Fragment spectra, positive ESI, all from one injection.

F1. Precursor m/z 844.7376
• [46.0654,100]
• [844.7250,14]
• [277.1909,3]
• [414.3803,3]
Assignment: Best ion formula, uncertain: C53H98NO6+. Estimated probability 0.88.

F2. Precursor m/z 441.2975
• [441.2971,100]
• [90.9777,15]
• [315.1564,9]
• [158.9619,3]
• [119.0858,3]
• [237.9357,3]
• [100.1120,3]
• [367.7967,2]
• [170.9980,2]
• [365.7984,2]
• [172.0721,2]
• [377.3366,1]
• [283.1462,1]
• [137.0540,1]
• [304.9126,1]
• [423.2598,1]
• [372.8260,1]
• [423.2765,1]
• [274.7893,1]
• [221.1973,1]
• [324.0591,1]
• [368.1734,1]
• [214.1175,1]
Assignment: Best ion formula, uncertain: C26H42NaO4+. This spectrum alone may not be enough to confirm it.

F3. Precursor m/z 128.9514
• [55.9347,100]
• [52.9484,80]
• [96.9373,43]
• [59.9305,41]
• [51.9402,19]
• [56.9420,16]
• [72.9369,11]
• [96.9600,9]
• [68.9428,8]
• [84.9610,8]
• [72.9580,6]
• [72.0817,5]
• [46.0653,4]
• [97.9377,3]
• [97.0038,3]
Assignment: Likely inorganic or metal-containing ion. Estimated probability 0.80.

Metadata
Organism or sample type: Homo sapiens
Instrument: 6545 Q-TOF LC/MS
Data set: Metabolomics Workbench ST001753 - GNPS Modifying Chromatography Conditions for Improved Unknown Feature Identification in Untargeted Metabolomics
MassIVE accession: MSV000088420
